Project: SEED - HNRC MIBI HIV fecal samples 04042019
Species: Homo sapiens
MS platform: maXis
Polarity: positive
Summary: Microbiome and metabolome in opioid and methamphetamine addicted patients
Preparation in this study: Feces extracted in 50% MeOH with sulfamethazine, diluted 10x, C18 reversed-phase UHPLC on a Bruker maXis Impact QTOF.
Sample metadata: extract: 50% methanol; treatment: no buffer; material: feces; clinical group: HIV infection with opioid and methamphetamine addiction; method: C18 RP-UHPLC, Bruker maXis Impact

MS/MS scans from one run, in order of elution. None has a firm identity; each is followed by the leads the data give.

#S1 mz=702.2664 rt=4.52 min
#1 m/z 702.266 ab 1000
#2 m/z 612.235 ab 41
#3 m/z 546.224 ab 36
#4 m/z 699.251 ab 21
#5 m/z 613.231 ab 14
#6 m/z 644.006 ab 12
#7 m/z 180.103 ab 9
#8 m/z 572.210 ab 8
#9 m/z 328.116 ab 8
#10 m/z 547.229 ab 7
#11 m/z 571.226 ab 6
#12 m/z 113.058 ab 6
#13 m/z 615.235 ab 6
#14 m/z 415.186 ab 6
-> Ranked ion formulas (unconfirmed): C28H49NO17P+ (score 0.08, explains 89%). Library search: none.

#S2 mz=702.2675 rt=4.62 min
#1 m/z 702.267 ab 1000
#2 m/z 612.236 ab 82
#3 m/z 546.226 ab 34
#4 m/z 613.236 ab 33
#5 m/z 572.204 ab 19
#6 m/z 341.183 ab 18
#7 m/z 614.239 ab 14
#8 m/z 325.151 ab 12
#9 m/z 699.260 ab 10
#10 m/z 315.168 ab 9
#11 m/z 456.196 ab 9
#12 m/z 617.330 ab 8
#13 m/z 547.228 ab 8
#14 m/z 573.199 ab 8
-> Ranked ion formulas (unconfirmed): C42H40NO9+ (score 0.09, explains 84%). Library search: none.

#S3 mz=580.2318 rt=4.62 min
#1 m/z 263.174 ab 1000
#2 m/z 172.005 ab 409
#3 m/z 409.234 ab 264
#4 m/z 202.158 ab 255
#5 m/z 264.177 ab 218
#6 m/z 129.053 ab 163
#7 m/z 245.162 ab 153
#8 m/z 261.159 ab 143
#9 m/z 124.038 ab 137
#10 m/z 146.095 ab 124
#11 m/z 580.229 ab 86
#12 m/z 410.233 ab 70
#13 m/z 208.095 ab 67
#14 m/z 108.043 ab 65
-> Small ions: 146.095 C10H12N+. No formula scored well. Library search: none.

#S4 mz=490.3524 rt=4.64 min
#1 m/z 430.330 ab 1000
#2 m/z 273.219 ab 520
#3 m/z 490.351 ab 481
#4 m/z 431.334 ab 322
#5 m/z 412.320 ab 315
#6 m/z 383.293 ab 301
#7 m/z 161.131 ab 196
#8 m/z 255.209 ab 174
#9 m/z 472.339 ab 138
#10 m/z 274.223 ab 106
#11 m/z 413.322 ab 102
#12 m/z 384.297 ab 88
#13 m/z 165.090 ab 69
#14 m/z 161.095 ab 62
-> C29H48NO5+; most likely C29H47NO5 as [M+H]+. No structure assigned. This scan alone may not settle the call.
Assigned peaks: m/z 161.095 C11H13O+; m/z 161.131 C12H17+; m/z 165.090 C10H13O2+; m/z 255.209 C19H27+; m/z 273.219 C19H29O+; m/z 383.293 C26H39O2+; m/z 412.320 C27H42NO2+; m/z 430.330 C27H44NO3+; m/z 472.339 C29H46NO4+; m/z 490.351 C29H48NO5+ (precursor)

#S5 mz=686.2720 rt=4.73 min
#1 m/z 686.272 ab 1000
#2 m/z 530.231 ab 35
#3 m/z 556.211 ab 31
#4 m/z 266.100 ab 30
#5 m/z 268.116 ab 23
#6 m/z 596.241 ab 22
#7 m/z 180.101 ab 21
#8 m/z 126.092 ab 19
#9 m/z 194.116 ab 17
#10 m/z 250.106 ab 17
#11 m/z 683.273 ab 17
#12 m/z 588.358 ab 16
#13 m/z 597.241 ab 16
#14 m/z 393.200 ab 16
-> Small ions: 126.092 C7H12NO+. Ranked ion formulas (unconfirmed): C42H40NO8+ (score 0.11, explains 86%). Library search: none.

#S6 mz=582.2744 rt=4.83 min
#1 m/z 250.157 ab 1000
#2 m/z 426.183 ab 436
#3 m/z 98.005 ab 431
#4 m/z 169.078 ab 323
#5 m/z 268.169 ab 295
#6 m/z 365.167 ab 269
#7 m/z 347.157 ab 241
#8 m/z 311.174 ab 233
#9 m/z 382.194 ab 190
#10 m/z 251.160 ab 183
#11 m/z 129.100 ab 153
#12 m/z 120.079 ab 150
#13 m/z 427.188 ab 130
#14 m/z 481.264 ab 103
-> [M+H]+ of C30H39N5O5S; best candidate, uncertain: CNC(=O)NC(C(=O)NC(Cc1ccccc1)CC(O)C(Cc1ccccc1)NC(=O)OCc1cncs1)C(C)C. Likely class: Carboxylic acids and derivatives.
Assigned peaks: m/z 98.005 C4H4NS+; m/z 120.079 C8H10N+; m/z 129.100 C6H13N2O+; m/z 169.078 C8H13N2S+; m/z 481.264 C28H37N2O5+
Ranked candidates for C30H39N5O5S [M+H]+: CNC(=O)NC(C(=O)NC(Cc1ccccc1)CC(O)C(Cc1ccccc1)NC(=O)OCc1cncs1)C(C)C 65%; none of these 35%

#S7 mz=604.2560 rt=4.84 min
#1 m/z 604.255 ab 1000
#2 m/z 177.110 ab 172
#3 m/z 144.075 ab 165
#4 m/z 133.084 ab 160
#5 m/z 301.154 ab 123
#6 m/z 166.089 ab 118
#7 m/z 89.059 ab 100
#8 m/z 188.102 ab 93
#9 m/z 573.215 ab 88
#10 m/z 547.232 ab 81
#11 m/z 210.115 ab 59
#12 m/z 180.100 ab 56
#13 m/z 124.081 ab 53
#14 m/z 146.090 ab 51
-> [M+Na]+ of C30H39N5O5S; best candidate, uncertain: CNC(=O)NC(C(=O)NC(Cc1ccccc1)CC(O)C(Cc1ccccc1)NC(=O)OCc1cncs1)C(C)C. Likely class: Carboxylic acids and derivatives. Another ion of the same compound would help confirm this.
Assigned peaks: m/z 144.075 C5H10N3O2+; m/z 146.090 C5H12N3O2+; m/z 166.089 C6H16NO2S+; m/z 180.100 C10H14NO2+; m/z 210.115 C8H20NO3S+; m/z 604.255 C30H39N5NaO5S+ (precursor)

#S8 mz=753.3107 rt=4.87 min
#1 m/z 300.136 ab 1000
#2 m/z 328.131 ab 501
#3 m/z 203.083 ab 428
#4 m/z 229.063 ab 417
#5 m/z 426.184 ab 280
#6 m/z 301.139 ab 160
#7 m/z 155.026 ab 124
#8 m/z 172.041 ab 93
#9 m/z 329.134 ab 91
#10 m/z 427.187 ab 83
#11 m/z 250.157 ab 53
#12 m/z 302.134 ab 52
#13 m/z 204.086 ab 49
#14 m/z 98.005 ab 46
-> [M+H]+ of C37H48N6O7S2; best candidate, uncertain: CC(C)C(NC(=O)N(C)Cc1csc(C(C)(O)CO)n1)C(=O)NC(Cc1ccccc1)CC(O)C(Cc1ccccc1)NC(=O)OCc1cncs1. This scan alone may not settle the call.
Assigned peaks: m/z 98.005 C4H4NS+; m/z 155.026 C6H7N2OS+; m/z 172.041 C7H10NO2S+
Ranked candidates for C37H48N6O7S2 [M+H]+: CC(C)C(NC(=O)N(C)Cc1csc(C(C)(O)CO)n1)C(=O)NC(Cc1ccccc1)CC(O)C(Cc1ccccc1)NC(=O)OCc1cncs1 56%; CC(C)C(NC(=O)N(C)Cc1csc(C(C)(C)OO)n1)C(=O)NC(Cc1ccccc1)CC(O)C(Cc1ccccc1)NC(=O)OCc1cncs1 6%; none of these 38%

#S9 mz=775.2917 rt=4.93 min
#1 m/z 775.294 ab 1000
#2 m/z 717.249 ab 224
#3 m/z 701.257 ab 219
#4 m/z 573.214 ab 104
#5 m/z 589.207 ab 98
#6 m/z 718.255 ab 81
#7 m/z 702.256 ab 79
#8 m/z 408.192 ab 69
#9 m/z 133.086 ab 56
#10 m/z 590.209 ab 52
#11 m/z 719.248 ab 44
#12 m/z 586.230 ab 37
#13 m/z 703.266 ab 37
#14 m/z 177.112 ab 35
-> Best ion formula, uncertain: C37H48N6NaO7S2+. This scan alone may not settle the call.
Assigned peaks: m/z 702.256 C36H45N3NaO6S2+
Ranked candidates for C37H48N6O7S2 [M+Na]+: CC(C)C(NC(=O)N(C)Cc1csc(C(C)(O)CO)n1)C(=O)NC(Cc1ccccc1)CC(O)C(Cc1ccccc1)NC(=O)OCc1cncs1 24%; CC(C)C(NC(=O)N(C)Cc1csc(C(C)(C)OO)n1)C(=O)NC(Cc1ccccc1)CC(O)C(Cc1ccccc1)NC(=O)OCc1cncs1 18%; none of these 58%

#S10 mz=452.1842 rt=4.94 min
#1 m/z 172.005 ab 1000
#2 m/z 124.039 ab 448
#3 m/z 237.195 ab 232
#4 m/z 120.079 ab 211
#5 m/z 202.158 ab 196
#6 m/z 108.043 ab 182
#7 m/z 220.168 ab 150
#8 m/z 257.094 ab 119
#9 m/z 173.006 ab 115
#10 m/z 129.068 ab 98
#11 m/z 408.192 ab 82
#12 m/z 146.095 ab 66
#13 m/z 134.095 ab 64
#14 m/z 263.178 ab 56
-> Best ion formula, uncertain: C21H30N3O6S+.
Assigned peaks: m/z 108.043 C6H6NO+; m/z 120.079 C8H10N+; m/z 124.039 C6H6NO2+; m/z 129.068 C10H9+; m/z 134.095 C9H12N+; m/z 146.095 C10H12N+; m/z 172.005 C6H6NO3S+; m/z 202.158 C14H20N+; m/z 220.168 C14H22NO+; m/z 237.195 C14H25N2O+; m/z 408.192 C20H30N3O4S+

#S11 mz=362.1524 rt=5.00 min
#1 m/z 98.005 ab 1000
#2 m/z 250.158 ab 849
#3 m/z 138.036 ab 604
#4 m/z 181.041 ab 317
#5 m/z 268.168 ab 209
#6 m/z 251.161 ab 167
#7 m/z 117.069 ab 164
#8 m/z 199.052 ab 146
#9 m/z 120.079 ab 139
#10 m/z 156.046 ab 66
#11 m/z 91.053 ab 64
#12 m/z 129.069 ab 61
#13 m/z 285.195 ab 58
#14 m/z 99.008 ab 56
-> Ranked ion formulas (unconfirmed): C18H24N3O3S+ (score 0.35, explains 97%). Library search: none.

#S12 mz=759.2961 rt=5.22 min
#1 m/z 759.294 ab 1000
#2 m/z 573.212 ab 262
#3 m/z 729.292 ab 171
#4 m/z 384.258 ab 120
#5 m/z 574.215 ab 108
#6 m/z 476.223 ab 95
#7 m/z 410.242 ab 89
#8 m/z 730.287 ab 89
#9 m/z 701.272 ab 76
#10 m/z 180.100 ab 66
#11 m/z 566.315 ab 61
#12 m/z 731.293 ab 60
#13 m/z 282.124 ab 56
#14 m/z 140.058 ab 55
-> Best ion formula, uncertain: C37H48N6NaO6S2+.
Assigned peaks: m/z 180.100 C10H14NO2+; m/z 701.272 C36H46N4NaO5S2+; m/z 731.293 C36H48N6NaO5S2+; m/z 759.294 C37H48N6NaO6S2+ (precursor)
Ranked candidates for C37H48N6O6S2 [M+Na]+: Hydroxy Ritonavir, CC(C)C(NC(=O)N(C)Cc1csc(C(C)(C)O)n1)C(=O)NC(Cc1ccccc1)CC(O)C(Cc1ccccc1)NC(=O)OCc1cncs1 40%; none of these 60%

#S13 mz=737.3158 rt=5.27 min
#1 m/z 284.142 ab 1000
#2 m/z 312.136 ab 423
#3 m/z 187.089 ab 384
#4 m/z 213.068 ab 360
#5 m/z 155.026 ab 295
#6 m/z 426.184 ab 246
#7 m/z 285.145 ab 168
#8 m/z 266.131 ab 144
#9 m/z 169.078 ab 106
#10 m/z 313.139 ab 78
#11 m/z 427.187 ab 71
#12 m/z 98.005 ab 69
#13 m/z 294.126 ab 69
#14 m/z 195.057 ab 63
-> [M+H]+ of C37H48N6O6S2; best candidate, uncertain: Hydroxy Ritonavir, CC(C)C(NC(=O)N(C)Cc1csc(C(C)(C)O)n1)C(=O)NC(Cc1ccccc1)CC(O)C(Cc1ccccc1)NC(=O)OCc1cncs1.
Assigned peaks: m/z 98.005 C4H4NS+; m/z 155.026 C6H7N2OS+; m/z 169.078 C8H13N2S+; m/z 187.089 C8H15N2OS+
Ranked candidates for C37H48N6O6S2 [M+H]+: Hydroxy Ritonavir, CC(C)C(NC(=O)N(C)Cc1csc(C(C)(C)O)n1)C(=O)NC(Cc1ccccc1)CC(O)C(Cc1ccccc1)NC(=O)OCc1cncs1 67%; none of these 33%

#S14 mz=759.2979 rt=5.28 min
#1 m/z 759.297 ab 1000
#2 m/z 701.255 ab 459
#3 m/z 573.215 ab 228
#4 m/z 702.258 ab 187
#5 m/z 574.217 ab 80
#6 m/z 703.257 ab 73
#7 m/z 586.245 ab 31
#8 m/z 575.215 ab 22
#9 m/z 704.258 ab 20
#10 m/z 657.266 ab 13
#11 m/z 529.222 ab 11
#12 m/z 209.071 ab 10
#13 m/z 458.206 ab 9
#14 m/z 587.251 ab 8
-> Best ion formula, uncertain: C37H48N6NaO6S2+.

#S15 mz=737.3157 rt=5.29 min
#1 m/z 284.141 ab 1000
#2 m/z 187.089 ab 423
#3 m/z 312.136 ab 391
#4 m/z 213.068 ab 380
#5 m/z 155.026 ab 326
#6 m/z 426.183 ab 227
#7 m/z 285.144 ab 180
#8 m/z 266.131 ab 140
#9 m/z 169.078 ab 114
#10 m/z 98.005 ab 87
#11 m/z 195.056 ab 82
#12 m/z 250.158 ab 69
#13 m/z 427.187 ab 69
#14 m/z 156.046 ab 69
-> [M+H]+ of C37H48N6O6S2; best candidate, uncertain: Hydroxy Ritonavir, CC(C)C(NC(=O)N(C)Cc1csc(C(C)(C)O)n1)C(=O)NC(Cc1ccccc1)CC(O)C(Cc1ccccc1)NC(=O)OCc1cncs1. Likely class: Carboxylic acids and derivatives.
Assigned peaks: m/z 98.005 C4H4NS+; m/z 155.026 C6H7N2OS+; m/z 156.046 C7H10NOS+; m/z 169.078 C8H13N2S+; m/z 187.089 C8H15N2OS+; m/z 195.056 C9H11N2OS+
Ranked candidates for C37H48N6O6S2 [M+H]+: Hydroxy Ritonavir, CC(C)C(NC(=O)N(C)Cc1csc(C(C)(C)O)n1)C(=O)NC(Cc1ccccc1)CC(O)C(Cc1ccccc1)NC(=O)OCc1cncs1 67%; none of these 33%
